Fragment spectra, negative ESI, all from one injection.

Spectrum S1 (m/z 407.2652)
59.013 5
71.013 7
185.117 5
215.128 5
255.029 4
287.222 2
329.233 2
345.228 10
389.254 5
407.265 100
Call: Tentative composition C20H39O8-. CE 27.5.

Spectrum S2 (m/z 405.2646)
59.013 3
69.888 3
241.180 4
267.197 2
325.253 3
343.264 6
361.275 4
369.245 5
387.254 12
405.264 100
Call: Composition C24H37O5-; not identified further. CE 27.5.

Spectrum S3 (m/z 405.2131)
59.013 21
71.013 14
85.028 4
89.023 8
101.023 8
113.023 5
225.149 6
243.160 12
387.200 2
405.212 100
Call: Neutral losses: C6H10O5 to 243.160, C6H12O6 to 225.149. Tentative formulas, best first: C20H29N4O5- (91% of fragment height). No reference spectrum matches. CE 27.5.

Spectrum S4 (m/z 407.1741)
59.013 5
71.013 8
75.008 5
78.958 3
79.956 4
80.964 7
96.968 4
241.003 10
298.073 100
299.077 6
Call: Tentative formulas, best first: C18H31O8S- (45% of fragment height). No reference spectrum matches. CE 27.5.

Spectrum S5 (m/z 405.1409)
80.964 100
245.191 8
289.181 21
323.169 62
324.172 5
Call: Tentative composition C18H29O6S2-. CE 27.5.

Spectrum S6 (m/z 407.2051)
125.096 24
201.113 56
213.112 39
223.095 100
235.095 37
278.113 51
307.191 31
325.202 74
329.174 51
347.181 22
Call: No confident formula. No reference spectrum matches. CE 27.5.

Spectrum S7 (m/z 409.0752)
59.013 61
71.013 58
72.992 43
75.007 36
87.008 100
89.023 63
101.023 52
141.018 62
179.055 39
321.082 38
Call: Likely magnesium adduct ion: MgC18H18O8Na-. CE 27.5.

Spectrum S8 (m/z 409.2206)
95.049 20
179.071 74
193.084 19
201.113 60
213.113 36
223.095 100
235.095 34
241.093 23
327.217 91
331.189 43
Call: No confident formula. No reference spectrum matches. CE 27.5.

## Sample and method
Species named by the depositors: Artocarpus heterophyllus
Acquired on: Q Exactive
Title: Reference metabolome of Artocarpus heterophyllus, several tissues, redundant spectra removed
